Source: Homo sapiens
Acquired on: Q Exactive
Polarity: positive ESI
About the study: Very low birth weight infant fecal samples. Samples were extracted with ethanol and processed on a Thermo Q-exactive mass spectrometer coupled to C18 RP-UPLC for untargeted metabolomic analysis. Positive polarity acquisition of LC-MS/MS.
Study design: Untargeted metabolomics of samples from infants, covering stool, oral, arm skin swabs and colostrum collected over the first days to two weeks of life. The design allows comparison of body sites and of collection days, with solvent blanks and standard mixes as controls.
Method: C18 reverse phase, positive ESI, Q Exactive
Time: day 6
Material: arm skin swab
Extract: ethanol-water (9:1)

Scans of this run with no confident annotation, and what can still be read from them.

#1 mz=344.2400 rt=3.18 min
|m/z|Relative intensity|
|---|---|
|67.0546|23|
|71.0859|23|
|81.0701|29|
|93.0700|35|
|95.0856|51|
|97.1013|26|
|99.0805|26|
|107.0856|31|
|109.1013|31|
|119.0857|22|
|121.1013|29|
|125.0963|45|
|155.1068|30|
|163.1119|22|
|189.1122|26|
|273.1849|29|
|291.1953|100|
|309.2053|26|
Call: Low-mass fragments fit 119.0857 C9H11+, 109.1013 C8H13+, 107.0856 C8H11+, 97.1013 C7H13+, 95.0856 C7H11+, 93.0700 C7H9+, 81.0701 C6H9+, 71.0859 C5H11+, 67.0546 C5H7+.

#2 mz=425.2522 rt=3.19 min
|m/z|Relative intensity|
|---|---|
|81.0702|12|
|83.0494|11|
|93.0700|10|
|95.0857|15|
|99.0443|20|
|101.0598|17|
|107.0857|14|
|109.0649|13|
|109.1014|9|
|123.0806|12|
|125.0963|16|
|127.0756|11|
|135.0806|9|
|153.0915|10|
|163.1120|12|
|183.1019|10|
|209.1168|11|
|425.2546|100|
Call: Likely formula C21H38O7 ([M+Na]+, ion C21H38NaO7+). A better scan would help confirm this.
Peaks:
  81.0702 C6H9+
  83.0494 C5H7O+
  93.0700 C7H9+
  95.0857 C7H11+
  99.0443 C5H7O2+
  101.0598 C5H9O2+
  107.0857 C8H11+
  109.0649 C7H9O+
  109.1014 C8H13+
  127.0756 C7H11O2+
  135.0806 C9H11O+
  153.0915 C9H13O2+
  163.1120 C11H15O+
  183.1019 C10H15O3+
  209.1168 C12H17O3+
  425.2546 precursor

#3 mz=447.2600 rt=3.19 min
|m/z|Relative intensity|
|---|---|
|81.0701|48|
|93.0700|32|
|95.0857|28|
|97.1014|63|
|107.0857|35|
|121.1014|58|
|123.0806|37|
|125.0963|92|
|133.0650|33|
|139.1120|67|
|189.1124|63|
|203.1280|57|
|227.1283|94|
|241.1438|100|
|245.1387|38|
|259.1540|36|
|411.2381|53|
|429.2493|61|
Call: Best ion formula, uncertain: C22H39O9+.
Peaks:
  81.0701 C6H9+
  93.0700 C7H9+
  95.0857 C7H11+
  97.1014 C7H13+
  107.0857 C8H11+
  133.0650 C9H9O+
  139.1120 C9H15O+
  189.1124 C9H17O4+
  203.1280 C10H19O4+
  227.1283 C12H19O4+
  241.1438 C13H21O4+
  245.1387 C12H21O5+
  259.1540 C13H23O5+
  411.2381 C22H35O7+
  429.2493 C22H37O8+

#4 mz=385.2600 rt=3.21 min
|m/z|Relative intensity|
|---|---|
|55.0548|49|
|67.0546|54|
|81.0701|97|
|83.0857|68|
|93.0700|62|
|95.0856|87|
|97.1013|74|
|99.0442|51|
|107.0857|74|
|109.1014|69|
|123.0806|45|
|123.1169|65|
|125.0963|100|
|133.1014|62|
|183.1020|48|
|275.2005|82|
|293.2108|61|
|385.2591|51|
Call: Best ion formula, uncertain: C21H37O6+. Another ion of the same compound would help confirm this.
Peaks:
  55.0548 C4H7+
  67.0546 C5H7+
  81.0701 C6H9+
  83.0857 C6H11+
  93.0700 C7H9+
  95.0856 C7H11+
  97.1013 C7H13+
  99.0442 C5H7O2+
  107.0857 C8H11+
  109.1014 C8H13+
  123.1169 C9H15+
  133.1014 C10H13+
  183.1020 C10H15O3+
  275.2005 C18H27O2+
  293.2108 C18H29O3+
  385.2591 precursor

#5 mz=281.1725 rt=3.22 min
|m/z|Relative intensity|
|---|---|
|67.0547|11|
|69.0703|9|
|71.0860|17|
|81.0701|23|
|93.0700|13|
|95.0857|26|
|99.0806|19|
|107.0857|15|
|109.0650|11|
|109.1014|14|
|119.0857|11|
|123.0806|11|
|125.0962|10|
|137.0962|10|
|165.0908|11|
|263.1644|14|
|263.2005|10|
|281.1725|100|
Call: Likely formula C14H26O4 ([M+Na]+, ion C14H26NaO4+). A better scan would help confirm this.
Possible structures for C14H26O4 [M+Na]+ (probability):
  Tetradecanedioic acid, O=C(O)CCCCCCCCCCCCC(=O)O 14%
  none of these 86%
Peaks:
  67.0547 C5H7+
  69.0703 C5H9+
  71.0860 C5H11+
  81.0701 C6H9+
  93.0700 C7H9+
  95.0857 C7H11+
  99.0806 C6H11O+
  107.0857 C8H11+
  109.0650 C7H9O+
  109.1014 C8H13+
  119.0857 C9H11+
  137.0962 C9H13O+
  281.1725 precursor

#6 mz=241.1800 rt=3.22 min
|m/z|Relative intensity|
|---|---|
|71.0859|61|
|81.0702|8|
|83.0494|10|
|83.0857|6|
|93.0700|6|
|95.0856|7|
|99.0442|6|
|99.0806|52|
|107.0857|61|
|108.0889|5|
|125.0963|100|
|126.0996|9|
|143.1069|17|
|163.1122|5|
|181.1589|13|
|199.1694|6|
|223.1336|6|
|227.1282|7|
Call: Likely formula C14H24O3 ([M+H]+, ion C14H25O3+).
Peaks:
  71.0859 C5H11+
  81.0702 C6H9+
  83.0494 C5H7O+
  83.0857 C6H11+
  93.0700 C7H9+
  95.0856 C7H11+
  99.0442 C5H7O2+
  99.0806 C6H11O+
  107.0857 C8H11+
  143.1069 C8H15O2+
  163.1122 C11H15O+
  181.1589 C12H21O+
  199.1694 C12H23O2+

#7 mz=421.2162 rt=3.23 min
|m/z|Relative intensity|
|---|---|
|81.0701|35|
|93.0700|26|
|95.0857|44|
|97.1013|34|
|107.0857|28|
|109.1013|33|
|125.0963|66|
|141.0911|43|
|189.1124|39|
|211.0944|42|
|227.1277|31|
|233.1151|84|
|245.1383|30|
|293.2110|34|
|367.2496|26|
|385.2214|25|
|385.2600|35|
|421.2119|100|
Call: Low-mass fragments fit 109.1013 C8H13+, 107.0857 C8H11+, 97.1013 C7H13+, 95.0857 C7H11+, 93.0700 C7H9+, 81.0701 C6H9+.

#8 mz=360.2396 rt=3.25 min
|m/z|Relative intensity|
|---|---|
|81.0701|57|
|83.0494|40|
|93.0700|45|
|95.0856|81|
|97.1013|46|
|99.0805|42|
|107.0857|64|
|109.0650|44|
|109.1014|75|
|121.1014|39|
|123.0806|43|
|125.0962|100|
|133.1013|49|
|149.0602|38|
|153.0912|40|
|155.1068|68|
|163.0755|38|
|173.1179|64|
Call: Likely formula C18H30O6 ([M+NH4]+, ion C18H34NO6+).
Peaks:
  81.0701 C6H9+
  83.0494 C5H7O+
  93.0700 C7H9+
  95.0856 C7H11+
  97.1013 C7H13+
  99.0805 C6H11O+
  107.0857 C8H11+
  109.0650 C7H9O+
  109.1014 C8H13+
  133.1013 C10H13+
  149.0602 C9H9O2+
  153.0912 C9H13O2+
  155.1068 C9H15O2+
  163.0755 C10H11O2+
  173.1179 C9H17O3+

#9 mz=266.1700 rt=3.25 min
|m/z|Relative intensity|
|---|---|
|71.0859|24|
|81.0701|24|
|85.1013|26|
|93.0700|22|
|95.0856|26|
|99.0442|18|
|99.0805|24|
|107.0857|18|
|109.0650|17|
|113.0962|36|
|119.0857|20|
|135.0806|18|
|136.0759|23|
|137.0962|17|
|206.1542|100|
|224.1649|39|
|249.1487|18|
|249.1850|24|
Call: Low-mass fragments fit 119.0857 C9H11+, 107.0857 C8H11+, 95.0856 C7H11+, 93.0700 C7H9+, 85.1013 C6H13+, 81.0701 C6H9+, 71.0859 C5H11+.

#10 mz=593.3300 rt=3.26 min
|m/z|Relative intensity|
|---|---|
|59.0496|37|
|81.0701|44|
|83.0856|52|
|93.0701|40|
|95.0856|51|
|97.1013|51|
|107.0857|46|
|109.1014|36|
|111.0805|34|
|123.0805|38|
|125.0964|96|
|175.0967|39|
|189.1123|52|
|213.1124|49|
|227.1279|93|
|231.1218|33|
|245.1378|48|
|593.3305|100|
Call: Best ion formula, uncertain: C32H49O10+. Another ion of the same compound would help confirm this.
Peaks:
  59.0496 C3H7O+
  81.0701 C6H9+
  83.0856 C6H11+
  93.0701 C7H9+
  95.0856 C7H11+
  97.1013 C7H13+
  107.0857 C8H11+
  109.1014 C8H13+
  111.0805 C7H11O+
  175.0967 C8H15O4+
  189.1123 C9H17O4+
  213.1124 C11H17O4+
  227.1279 C12H19O4+
  231.1218 C11H19O5+
  245.1378 C12H21O5+
  593.3305 precursor

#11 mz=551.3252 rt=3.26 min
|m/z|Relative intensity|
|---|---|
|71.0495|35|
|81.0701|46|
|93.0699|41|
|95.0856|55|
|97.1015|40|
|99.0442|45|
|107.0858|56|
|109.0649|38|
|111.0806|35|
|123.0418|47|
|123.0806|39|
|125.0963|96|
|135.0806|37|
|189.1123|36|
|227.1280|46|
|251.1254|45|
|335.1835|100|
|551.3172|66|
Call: Low-mass fragments fit 107.0858 C8H11+, 97.1015 C7H13+, 95.0856 C7H11+, 93.0699 C7H9+, 81.0701 C6H9+.

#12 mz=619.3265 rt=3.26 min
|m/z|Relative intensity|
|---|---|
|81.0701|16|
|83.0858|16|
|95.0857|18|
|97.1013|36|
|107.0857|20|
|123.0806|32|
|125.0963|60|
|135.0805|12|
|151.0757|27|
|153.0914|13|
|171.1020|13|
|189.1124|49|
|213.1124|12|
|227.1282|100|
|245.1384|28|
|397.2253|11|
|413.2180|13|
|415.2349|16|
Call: Best ion formula, uncertain: C32H47N2O10+. This spectrum alone may not be enough to confirm it.
Possible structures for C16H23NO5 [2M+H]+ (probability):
  COC(=O)C1(C(O)C2C=CCCC2)NC(=O)C2CCOC21C 27%
  CN1C(=O)C(CCO)C2(C)OC(=O)C12C(O)C1C=CCCC1 3%
  none of these 70%
Peaks:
  81.0701 C6H9+
  83.0858 C6H11+
  95.0857 C7H11+
  97.1013 C7H13+
  107.0857 C8H11+
  135.0805 C9H11O+
  151.0757 C9H11O2+
  153.0914 C9H13O2+
  171.1020 C9H15O3+
  189.1124 C9H17O4+
  213.1124 C11H17O4+
  227.1282 C12H19O4+
  245.1384 C12H21O5+
  397.2253 C24H31NO4+•
  413.2180 C21H33O8+
  415.2349 C21H35O8+

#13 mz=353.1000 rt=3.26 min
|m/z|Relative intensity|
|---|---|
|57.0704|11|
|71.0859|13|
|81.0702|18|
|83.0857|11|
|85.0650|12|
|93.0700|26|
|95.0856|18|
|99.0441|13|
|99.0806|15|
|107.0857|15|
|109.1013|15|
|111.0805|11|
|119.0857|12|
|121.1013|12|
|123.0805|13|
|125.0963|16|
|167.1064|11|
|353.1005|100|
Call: Likely formula C18H18O6 ([M+Na]+, ion C18H18NaO6+). A better scan would help confirm this.
Peaks:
  57.0704 C4H9+
  71.0859 C5H11+
  81.0702 C6H9+
  83.0857 C6H11+
  85.0650 C5H9O+
  93.0700 C7H9+
  95.0856 C7H11+
  99.0441 C5H7O2+
  99.0806 C6H11O+
  107.0857 C8H11+
  109.1013 C8H13+
  111.0805 C7H11O+
  119.0857 C9H11+
  167.1064 C10H15O2+
  353.1005 precursor

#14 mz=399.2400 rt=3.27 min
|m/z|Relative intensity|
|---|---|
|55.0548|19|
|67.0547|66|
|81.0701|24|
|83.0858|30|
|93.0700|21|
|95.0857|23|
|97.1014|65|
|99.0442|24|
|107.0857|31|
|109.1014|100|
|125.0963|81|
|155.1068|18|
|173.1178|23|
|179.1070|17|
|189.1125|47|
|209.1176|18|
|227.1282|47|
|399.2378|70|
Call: Best ion formula, uncertain: C21H35O7+. A better scan would help confirm this.
Peaks:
  55.0548 C4H7+
  67.0547 C5H7+
  81.0701 C6H9+
  83.0858 C6H11+
  93.0700 C7H9+
  95.0857 C7H11+
  97.1014 C7H13+
  99.0442 C5H7O2+
  107.0857 C8H11+
  109.1014 C8H13+
  155.1068 C9H15O2+
  173.1178 C9H17O3+
  179.1070 C11H15O2+
  189.1125 C9H17O4+
  209.1176 C12H17O3+
  227.1282 C12H19O4+
  399.2378 precursor

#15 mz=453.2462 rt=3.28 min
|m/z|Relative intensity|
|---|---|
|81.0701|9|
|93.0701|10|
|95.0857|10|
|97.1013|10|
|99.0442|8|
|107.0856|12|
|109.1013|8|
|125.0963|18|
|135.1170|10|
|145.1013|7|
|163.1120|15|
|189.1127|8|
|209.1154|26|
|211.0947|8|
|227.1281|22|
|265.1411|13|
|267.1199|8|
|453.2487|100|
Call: Best ion formula, uncertain: C24H37O8+. Another ion of the same compound would help confirm this.
Peaks:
  81.0701 C6H9+
  93.0701 C7H9+
  95.0857 C7H11+
  97.1013 C7H13+
  99.0442 C5H7O2+
  107.0856 C8H11+
  109.1013 C8H13+
  135.1170 C10H15+
  145.1013 C11H13+
  163.1120 C11H15O+
  189.1127 C9H17O4+
  227.1281 C12H19O4+
  453.2487 precursor
